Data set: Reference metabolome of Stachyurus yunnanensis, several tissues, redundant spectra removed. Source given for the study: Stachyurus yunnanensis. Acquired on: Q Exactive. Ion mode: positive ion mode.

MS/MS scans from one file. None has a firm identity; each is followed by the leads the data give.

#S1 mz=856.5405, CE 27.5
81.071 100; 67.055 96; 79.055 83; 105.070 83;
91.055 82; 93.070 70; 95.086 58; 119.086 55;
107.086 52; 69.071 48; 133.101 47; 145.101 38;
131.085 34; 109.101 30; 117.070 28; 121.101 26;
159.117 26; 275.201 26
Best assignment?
Small ions: 159.117 C12H15+, 145.101 C11H13+, 133.101 C10H13+, 131.085 C10H11+, 121.101 C9H13+, 119.086 C9H11+, 117.070 C9H9+, 109.101 C8H13+, 107.086 C8H11+, 105.070 C8H9+, 95.086 C7H11+, 93.070 C7H9+, 91.055 C7H7+, 81.071 C6H9+, 79.055 C6H7+, 69.071 C5H9+. Possible markers: 91.055 (benzyl or tropylium).

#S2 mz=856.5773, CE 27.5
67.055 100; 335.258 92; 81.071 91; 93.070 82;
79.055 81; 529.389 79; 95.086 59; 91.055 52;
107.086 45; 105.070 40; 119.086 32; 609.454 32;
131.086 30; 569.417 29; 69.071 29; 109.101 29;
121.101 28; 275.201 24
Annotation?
Small ions: 131.086 C10H11+, 121.101 C9H13+, 119.086 C9H11+, 109.101 C8H13+, 107.086 C8H11+, 105.070 C8H9+, 95.086 C7H11+, 93.070 C7H9+, 91.055 C7H7+, 81.071 C6H9+, 79.055 C6H7+. Possible markers: 91.055 (benzyl or tropylium).

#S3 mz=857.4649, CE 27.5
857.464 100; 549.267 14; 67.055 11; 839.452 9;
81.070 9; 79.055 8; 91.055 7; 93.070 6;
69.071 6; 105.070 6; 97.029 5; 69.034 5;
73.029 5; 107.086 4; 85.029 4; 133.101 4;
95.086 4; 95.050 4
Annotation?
Small ions: 133.101 C10H13+, 107.086 C8H11+, 105.070 C8H9+, 97.029 C5H5O2+, 95.086 C7H11+, 95.050 C6H7O+, 93.070 C7H9+, 91.055 C7H7+, 85.029 C4H5O2+, 81.070 C6H9+, 79.055 C6H7+, 73.029 C3H5O2+, 69.071 C5H9+, 67.055 C5H7+. Possible markers: 91.055 (benzyl or tropylium).

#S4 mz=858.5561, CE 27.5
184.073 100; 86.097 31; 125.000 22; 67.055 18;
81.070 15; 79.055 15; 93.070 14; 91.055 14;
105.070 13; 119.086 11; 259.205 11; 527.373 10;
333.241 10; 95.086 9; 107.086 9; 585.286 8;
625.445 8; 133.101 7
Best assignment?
Small ions: 133.101 C10H13+, 119.086 C9H11+, 107.086 C8H11+, 105.070 C8H9+, 95.086 C7H11+, 93.070 C7H9+, 91.055 C7H7+, 86.097 C5H12N+, 81.070 C6H9+, 79.055 C6H7+.

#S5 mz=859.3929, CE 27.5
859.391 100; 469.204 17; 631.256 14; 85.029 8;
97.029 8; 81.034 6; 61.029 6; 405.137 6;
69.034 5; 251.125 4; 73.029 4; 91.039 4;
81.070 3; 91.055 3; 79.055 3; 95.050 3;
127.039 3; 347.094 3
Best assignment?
Small ions: 127.039 C6H7O3+, 97.029 C5H5O2+, 95.050 C6H7O+, 91.055 C7H7+, 91.039 C3H7O3+, 85.029 C4H5O2+, 81.070 C6H9+, 81.034 C5H5O+, 79.055 C6H7+, 73.029 C3H5O2+. Possible markers: 91.055 (benzyl or tropylium).

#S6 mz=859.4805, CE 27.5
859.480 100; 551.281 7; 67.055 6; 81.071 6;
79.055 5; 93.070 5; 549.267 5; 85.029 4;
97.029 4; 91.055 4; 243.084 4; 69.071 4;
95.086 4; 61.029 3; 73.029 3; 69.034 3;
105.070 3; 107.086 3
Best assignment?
Small ions: 107.086 C8H11+, 105.070 C8H9+, 97.029 C5H5O2+, 95.086 C7H11+, 93.070 C7H9+, 91.055 C7H7+, 85.029 C4H5O2+, 81.071 C6H9+, 79.055 C6H7+, 73.029 C3H5O2+, 69.034 C4H5O+, 67.055 C5H7+. Possible markers: 91.055 (benzyl or tropylium). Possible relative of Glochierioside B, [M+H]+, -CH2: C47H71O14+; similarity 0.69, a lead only.

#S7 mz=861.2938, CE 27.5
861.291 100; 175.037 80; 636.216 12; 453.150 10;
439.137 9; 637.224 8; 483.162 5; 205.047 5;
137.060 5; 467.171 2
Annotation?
Best ion formula, uncertain: C43H50NaO17+.
Assigned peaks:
- 861.291: C43H50NaO17+ precursor
- 636.216: C32H37NaO12+•
- 483.162: C24H28NaO9+
- 453.150: C32H21O3+
- 439.137: C22H24NaO8+
- 205.047: C9H10NaO4+
- 175.037: C8H8NaO3+
- 137.060: C8H9O2+

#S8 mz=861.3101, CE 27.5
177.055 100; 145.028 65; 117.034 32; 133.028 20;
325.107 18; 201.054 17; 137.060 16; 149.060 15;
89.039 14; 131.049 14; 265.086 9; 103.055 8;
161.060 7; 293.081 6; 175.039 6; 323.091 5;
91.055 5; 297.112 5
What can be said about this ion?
Small ions: 103.055 C8H7+, 91.055 C7H7+, 89.039 C7H5+.

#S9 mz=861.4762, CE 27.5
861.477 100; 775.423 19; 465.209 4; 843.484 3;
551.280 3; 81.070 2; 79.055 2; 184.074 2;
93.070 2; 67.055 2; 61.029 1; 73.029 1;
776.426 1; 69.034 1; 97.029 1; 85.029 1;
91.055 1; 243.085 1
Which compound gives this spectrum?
Small ions: 97.029 C5H5O2+, 93.070 C7H9+, 91.055 C7H7+, 85.029 C4H5O2+, 81.070 C6H9+, 69.034 C4H5O+.

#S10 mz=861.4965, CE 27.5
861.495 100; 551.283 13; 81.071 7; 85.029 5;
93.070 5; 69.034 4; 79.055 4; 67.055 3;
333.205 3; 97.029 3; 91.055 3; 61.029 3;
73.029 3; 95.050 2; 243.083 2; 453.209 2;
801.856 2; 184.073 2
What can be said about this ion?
Small ions: 97.029 C5H5O2+, 95.050 C6H7O+, 93.070 C7H9+, 91.055 C7H7+, 85.029 C4H5O2+, 81.071 C6H9+, 79.055 C6H7+, 69.034 C4H5O+, 67.055 C5H7+. Possible markers: 91.055 (benzyl or tropylium).

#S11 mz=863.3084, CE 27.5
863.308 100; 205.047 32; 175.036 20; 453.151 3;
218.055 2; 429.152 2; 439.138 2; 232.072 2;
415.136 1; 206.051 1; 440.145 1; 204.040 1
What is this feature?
Best ion formula, uncertain: C43H52NaO17+.
Assigned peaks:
- 863.308: C43H52NaO17+ precursor
- 429.152: C21H26NaO8+
- 415.136: C20H24NaO8+
- 205.047: C9H10NaO4+
- 175.036: C8H8NaO3+
Candidates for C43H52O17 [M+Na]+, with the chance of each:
- COc1cc(C(O)C(CO)Oc2c(OC)cc(C(O)C(CO)Oc3c(OC)cc(C4OCC5C(c6cc(OC)c(O)c(OC)c6)OCC45)cc3OC)cc2OC)ccc1O (0.30)
- 5'-Methoxyhedyotisol A, COc1cc(C(O)C(CO)Oc2c(OC)cc(C3OCC4C(c5cc(OC)c(OC(CO)C(O)c6cc(OC)c(O)c(OC)c6)c(OC)c5)OCC34)cc2OC)ccc1O (0.23)
- COc1ccc(C(O)C(CO)Oc2c(OC)cc(C3OCC4C(c5cc(OC)c(OC(CO)C(O)c6cc(OC)c(O)c(OC)c6)c(OC)c5)OCC34)cc2OC)cc1O (0.04)
- not listed (0.43)

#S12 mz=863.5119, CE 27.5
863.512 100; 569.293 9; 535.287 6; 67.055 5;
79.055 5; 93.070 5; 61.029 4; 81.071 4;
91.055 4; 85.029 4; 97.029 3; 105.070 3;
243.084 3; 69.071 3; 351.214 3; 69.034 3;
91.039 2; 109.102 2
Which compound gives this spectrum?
Small ions: 109.102 C8H13+, 105.070 C8H9+, 97.029 C5H5O2+, 93.070 C7H9+, 91.055 C7H7+, 91.039 C3H7O3+, 85.029 C4H5O2+, 81.071 C6H9+, 79.055 C6H7+, 69.071 C5H9+, 69.034 C4H5O+. Possible markers: 91.055 (benzyl or tropylium).

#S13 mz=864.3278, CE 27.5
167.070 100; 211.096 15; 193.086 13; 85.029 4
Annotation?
Ion C41H54NO19+, likely [M+NH4]+ of C41H50O19; structure open.
Assigned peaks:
- 211.096: C11H15O4+
- 193.086: C11H13O3+
- 167.070: C9H11O3+
- 85.029: C4H5O2+

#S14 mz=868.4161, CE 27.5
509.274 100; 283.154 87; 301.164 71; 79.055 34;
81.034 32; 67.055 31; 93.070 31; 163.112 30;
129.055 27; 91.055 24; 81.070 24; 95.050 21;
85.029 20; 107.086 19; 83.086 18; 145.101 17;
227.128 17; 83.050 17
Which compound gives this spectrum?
Small ions: 163.112 C11H15O+, 145.101 C11H13+, 129.055 C6H9O3+, 107.086 C8H11+, 95.050 C6H7O+, 93.070 C7H9+, 91.055 C7H7+, 85.029 C4H5O2+, 83.086 C6H11+, 83.050 C5H7O+, 81.070 C6H9+, 81.034 C5H5O+, 79.055 C6H7+. Possible markers: 91.055 (benzyl or tropylium).

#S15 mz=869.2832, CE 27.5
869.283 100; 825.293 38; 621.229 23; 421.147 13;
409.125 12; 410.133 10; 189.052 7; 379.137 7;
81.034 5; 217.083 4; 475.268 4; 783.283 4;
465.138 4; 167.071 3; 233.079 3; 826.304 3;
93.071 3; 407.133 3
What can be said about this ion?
Mass differences fit CO2 to 825.293, C3H2O3 to 783.283. Small ions: 167.071 C9H11O3+, 93.071 C7H9+, 81.034 C5H5O+.

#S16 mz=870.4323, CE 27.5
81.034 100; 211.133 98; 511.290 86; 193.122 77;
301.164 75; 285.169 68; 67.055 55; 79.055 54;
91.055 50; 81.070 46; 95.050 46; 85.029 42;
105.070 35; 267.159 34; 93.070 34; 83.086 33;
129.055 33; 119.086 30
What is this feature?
Best ion formula, uncertain: C39H68NO20+.
Assigned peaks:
- 511.290: C27H43O9+
- 301.164: C15H25O6+
- 285.169: C15H25O5+
- 267.159: C15H23O4+
- 211.133: C12H19O3+
- 193.122: C12H17O2+
- 129.055: C6H9O3+
- 119.086: C9H11+
- 105.070: C8H9+
- 95.050: C6H7O+
- 93.070: C7H9+
- 91.055: C7H7+
- 85.029: C4H5O2+
- 83.086: C6H11+
- 81.070: C6H9+
- 81.034: C5H5O+
- 79.055: C6H7+
- 67.055: C5H7+

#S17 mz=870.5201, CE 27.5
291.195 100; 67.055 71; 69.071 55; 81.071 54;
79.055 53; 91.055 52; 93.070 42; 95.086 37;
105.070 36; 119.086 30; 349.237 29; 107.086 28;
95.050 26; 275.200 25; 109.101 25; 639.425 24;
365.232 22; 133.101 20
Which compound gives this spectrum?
Small ions: 133.101 C10H13+, 119.086 C9H11+, 109.101 C8H13+, 107.086 C8H11+, 105.070 C8H9+, 95.086 C7H11+, 95.050 C6H7O+, 93.070 C7H9+, 91.055 C7H7+, 81.071 C6H9+, 79.055 C6H7+, 69.071 C5H9+. Possible markers: 91.055 (benzyl or tropylium).

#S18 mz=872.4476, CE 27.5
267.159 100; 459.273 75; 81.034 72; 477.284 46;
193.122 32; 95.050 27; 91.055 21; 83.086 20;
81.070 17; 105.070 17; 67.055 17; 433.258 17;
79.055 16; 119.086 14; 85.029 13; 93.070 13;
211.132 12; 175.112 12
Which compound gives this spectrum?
Small ions: 119.086 C9H11+, 105.070 C8H9+, 95.050 C6H7O+, 93.070 C7H9+, 91.055 C7H7+, 85.029 C4H5O2+, 83.086 C6H11+, 81.070 C6H9+, 81.034 C5H5O+, 79.055 C6H7+, 67.055 C5H7+. Possible markers: 91.055 (benzyl or tropylium).

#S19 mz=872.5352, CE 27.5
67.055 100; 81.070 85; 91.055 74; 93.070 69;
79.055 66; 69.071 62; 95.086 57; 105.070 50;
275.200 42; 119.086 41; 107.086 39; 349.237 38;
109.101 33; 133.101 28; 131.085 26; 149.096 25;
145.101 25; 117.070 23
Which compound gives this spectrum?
Small ions: 149.096 C10H13O+, 145.101 C11H13+, 133.101 C10H13+, 131.085 C10H11+, 119.086 C9H11+, 117.070 C9H9+, 109.101 C8H13+, 107.086 C8H11+, 105.070 C8H9+, 95.086 C7H11+, 93.070 C7H9+, 91.055 C7H7+, 81.070 C6H9+, 79.055 C6H7+, 69.071 C5H9+, 67.055 C5H7+. Possible markers: 91.055 (benzyl or tropylium).

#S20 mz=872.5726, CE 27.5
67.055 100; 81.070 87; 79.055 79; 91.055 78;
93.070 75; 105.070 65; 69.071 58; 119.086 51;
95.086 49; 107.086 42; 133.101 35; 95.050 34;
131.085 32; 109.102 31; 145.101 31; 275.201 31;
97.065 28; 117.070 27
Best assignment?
Small ions: 145.101 C11H13+, 133.101 C10H13+, 131.085 C10H11+, 119.086 C9H11+, 117.070 C9H9+, 109.102 C8H13+, 107.086 C8H11+, 105.070 C8H9+, 97.065 C6H9O+, 95.086 C7H11+, 95.050 C6H7O+, 93.070 C7H9+, 91.055 C7H7+, 81.070 C6H9+, 79.055 C6H7+, 69.071 C5H9+, 67.055 C5H7+. Possible markers: 91.055 (benzyl or tropylium).

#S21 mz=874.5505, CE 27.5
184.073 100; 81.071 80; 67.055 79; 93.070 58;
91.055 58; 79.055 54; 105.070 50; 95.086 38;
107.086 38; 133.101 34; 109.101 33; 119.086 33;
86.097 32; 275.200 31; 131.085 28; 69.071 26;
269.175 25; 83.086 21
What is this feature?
Small ions: 133.101 C10H13+, 131.085 C10H11+, 119.086 C9H11+, 109.101 C8H13+, 107.086 C8H11+, 105.070 C8H9+, 95.086 C7H11+, 93.070 C7H9+, 91.055 C7H7+, 86.097 C5H12N+, 83.086 C6H11+, 81.071 C6H9+, 79.055 C6H7+, 67.055 C5H7+. Possible markers: 91.055 (benzyl or tropylium).

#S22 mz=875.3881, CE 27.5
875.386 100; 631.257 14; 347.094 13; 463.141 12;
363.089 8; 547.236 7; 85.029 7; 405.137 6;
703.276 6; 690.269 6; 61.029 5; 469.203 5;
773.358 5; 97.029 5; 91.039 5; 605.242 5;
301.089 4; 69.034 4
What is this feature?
Ion C39H64NaO20+, likely [M+Na]+ of C39H64O20; structure open.
Assigned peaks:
- 875.386: C39H64NaO20+ precursor
- 690.269: C29H47NaO17+•
- 631.257: C27H44NaO15+
- 605.242: C25H42NaO15+
- 547.236: C23H40NaO13+
- 405.137: C15H26NaO11+
- 363.089: C12H20NaO11+
- 347.094: C12H20NaO10+
- 301.089: C11H18NaO8+
- 97.029: C5H5O2+
- 91.039: C3H7O3+
- 85.029: C4H5O2+
- 69.034: C4H5O+
- 61.029: C2H5O2+

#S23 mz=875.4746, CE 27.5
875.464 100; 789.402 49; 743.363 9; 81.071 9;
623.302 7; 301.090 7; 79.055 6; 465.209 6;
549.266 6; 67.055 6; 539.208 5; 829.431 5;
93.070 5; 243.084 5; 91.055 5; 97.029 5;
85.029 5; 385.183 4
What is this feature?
Small ions: 97.029 C5H5O2+, 93.070 C7H9+, 91.055 C7H7+, 85.029 C4H5O2+, 81.071 C6H9+, 79.055 C6H7+.

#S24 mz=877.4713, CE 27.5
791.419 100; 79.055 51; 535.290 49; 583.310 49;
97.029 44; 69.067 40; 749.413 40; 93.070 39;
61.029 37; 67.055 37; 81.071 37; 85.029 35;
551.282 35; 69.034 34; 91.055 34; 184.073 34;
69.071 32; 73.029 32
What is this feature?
Small ions: 97.029 C5H5O2+, 93.070 C7H9+, 91.055 C7H7+, 85.029 C4H5O2+, 81.071 C6H9+, 79.055 C6H7+, 69.034 C4H5O+. Possible markers: 91.055 (benzyl or tropylium).

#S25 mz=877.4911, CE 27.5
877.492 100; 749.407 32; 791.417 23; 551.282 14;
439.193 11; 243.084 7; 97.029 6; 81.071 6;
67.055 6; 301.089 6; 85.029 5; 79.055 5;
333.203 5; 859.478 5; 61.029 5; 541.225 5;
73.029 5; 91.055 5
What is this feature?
Best ion formula, uncertain: C45H74NaO15+.
Assigned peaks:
- 877.492: C45H74NaO15+ precursor
- 791.417: C40H64NaO14+ (C5H10O lost)
- 749.407: C38H62NaO13+
- 551.282: C27H44NaO10+
- 541.225: C24H38NaO12+
- 439.193: C29H27O4+
- 333.203: C18H30NaO4+
- 301.089: C11H18NaO8+
- 243.084: C9H16NaO6+
- 97.029: C5H5O2+
- 91.055: C7H7+
- 85.029: C4H5O2+
- 81.071: C6H9+
- 79.055: C6H7+
- 73.029: C3H5O2+
- 67.055: C5H7+
- 61.029: C2H5O2+
